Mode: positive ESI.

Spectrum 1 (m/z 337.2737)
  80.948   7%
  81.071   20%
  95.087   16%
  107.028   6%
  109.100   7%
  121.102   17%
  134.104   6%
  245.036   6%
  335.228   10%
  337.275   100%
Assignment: Tentatively Pregnanetriol, CC(O)C1(O)CCC2C3CCC4CC(O)CCC4(C)C3CCC21C (C21H36O3, [M+H]+). Elutes at 442 s.

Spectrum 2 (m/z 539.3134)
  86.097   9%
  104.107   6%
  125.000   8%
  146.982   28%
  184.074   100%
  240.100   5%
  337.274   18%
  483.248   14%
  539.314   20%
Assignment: By mass alone: 104.107 C5H14NO+, 86.097 C5H12N+. Elutes at 447 s.

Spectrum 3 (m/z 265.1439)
  135.046   9%
  153.055   6% C8H9O3+
  167.072   11%
  223.133   100% C13H19O3+
  224.138   23%
Assignment: Ion C15H21O4+, likely [M+H]+ of C15H20O4; structure open. A better scan would help confirm this. Elutes at 442 s.

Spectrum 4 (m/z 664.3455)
  152.070   62% C8H10NO2+
  170.084   32%
  188.092   42% C8H14NO4+
  361.274   56% C23H37O3+
  562.299   36% C23H49NO12P+
  580.303   72% C30H47NO8P+
  610.315   30% C31H49NO9P+
  628.320   69%
  662.341   33%
  664.345   100%
Assignment: Tentative composition C31H55NO12P+. A better scan would help confirm this. Elutes at 441 s.

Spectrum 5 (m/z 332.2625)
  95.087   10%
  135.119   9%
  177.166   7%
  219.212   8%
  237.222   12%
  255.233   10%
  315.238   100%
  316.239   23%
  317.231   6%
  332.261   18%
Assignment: Tentative composition C18H38NO2S+. A better scan would help confirm this. Elutes at 443 s.

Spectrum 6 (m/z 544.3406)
  104.107   14% C5H14NO+
  125.000   8% C2H6O4P+
  146.982   5%
  184.073   100% C5H15NO4P+
  483.246   15%
  542.322   28%
  544.340   37% C28H51NO7P+ precursor
Assignment: Likely the lipid LPC 20:4 (C28H50NO7P, [M+H]+). Elutes at 451 s.

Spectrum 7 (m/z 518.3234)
  86.097   6% C5H12N+
  104.108   71% C5H14NO+
  105.111   6%
  125.000   7% C2H6O4P+
  184.074   100% C5H15NO4P+
  311.263   6%
  457.232   30%
  458.240   11%
  516.306   65%
  518.324   80% C26H49NO7P+ precursor
Assignment: Ion C26H49NO7P+, likely [M+H]+ of C26H48NO7P; structure open. Class: Glycerophospholipids. Elutes at 438 s.

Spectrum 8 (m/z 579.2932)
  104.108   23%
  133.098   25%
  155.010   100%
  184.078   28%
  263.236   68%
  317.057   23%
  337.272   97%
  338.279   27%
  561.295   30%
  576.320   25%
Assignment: Tentative composition C32H44NaO8+. Elutes at 450 s.

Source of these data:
Organism or sample type: Homo sapiens
Acquired on: maXis 4G
Preparation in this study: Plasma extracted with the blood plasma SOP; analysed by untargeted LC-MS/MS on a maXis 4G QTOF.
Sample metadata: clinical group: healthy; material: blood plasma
Project: Nobel twin study blood plasma
Repository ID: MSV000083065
